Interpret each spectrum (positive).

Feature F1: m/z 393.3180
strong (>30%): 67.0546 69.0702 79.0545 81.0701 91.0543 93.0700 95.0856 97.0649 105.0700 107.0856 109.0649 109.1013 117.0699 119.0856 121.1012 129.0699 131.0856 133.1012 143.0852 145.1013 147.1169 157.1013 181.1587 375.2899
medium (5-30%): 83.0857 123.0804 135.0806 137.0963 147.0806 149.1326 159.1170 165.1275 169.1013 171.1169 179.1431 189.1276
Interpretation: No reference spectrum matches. No formula scored well. Small ions: 119.0856 C9H11+, 95.0856 C7H11+, 93.0700 C7H9+, 91.0543 C7H7+, 81.0701 C6H9+. Possible markers: 91.0543 (benzyl or tropylium). Observed at 4.6 min.

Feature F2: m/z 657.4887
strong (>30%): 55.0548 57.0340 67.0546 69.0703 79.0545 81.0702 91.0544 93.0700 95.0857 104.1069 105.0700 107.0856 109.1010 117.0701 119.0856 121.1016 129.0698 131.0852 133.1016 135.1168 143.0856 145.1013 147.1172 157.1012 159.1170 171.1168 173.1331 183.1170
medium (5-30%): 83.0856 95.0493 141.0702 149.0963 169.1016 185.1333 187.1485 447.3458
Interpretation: Tentative composition C44H65O4+. Confidence 0.82. Observed at 4.6 min.

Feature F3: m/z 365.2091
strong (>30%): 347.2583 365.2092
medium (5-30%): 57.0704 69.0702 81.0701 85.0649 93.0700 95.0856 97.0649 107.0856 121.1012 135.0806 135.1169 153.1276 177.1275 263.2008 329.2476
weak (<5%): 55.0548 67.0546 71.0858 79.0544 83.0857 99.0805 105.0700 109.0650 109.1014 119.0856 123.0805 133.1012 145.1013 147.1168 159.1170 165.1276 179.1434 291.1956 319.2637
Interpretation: Tentative composition C22H30NaO3+. This ion alone may not settle the call. Confidence 0.88. Observed at 4.6 min.

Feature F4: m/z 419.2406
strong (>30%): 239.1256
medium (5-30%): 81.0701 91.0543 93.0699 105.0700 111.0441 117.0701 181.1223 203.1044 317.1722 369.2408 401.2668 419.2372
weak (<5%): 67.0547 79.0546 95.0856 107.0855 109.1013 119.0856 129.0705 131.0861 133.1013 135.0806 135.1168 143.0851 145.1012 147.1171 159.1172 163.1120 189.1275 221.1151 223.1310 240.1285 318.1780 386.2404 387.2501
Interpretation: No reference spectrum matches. Candidate ion formulas, none certain: C22H36NaO6+ (89% of fragment height). Small ions: 117.0701 C9H9+, 105.0700 C8H9+, 93.0699 C7H9+, 91.0543 C7H7+, 81.0701 C6H9+. Observed at 4.7 min.

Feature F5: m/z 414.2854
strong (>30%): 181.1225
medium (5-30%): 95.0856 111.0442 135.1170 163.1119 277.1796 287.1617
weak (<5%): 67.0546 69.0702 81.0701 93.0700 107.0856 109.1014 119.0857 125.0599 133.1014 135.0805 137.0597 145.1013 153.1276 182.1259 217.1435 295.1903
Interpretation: Tentative composition C22H40NO6+. Confidence 0.78. Observed at 4.7 min.

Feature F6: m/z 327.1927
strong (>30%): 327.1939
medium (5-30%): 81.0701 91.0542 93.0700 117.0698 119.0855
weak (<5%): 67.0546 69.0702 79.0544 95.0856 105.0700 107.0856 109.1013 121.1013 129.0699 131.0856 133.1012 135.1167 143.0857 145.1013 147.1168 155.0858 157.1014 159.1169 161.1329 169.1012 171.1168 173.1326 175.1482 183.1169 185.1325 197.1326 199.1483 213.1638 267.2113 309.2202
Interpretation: Likely formula C19H28O3 ([M+Na]+, ion C19H28NaO3+). Confidence 0.84. Observed at 4.7 min.

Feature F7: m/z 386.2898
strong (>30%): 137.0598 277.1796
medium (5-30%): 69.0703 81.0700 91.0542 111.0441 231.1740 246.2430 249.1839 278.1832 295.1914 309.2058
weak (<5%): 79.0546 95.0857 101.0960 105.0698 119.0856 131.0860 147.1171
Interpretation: Tentative composition C21H40NO5+. A better scan would help confirm this. Some main peaks are unassigned, so the spectrum may be mixed. Observed at 4.7 min.

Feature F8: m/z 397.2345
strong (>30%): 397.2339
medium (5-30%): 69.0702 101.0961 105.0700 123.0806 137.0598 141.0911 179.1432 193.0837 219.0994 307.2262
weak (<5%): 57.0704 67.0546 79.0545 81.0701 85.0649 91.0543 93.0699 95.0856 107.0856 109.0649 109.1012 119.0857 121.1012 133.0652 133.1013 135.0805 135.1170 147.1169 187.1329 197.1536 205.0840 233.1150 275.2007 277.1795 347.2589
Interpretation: Tentative composition C23H34NaO4+. Confidence 0.86. Observed at 4.7 min.

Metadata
Source given for the study: environmental samples
MS platform: Q Exactive
Study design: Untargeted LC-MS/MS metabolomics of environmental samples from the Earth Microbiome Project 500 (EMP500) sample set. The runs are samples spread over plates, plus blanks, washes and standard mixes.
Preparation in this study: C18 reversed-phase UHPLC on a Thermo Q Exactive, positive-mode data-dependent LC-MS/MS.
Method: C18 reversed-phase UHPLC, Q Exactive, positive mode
Data set: EMP 500 Metabolomics
Tags: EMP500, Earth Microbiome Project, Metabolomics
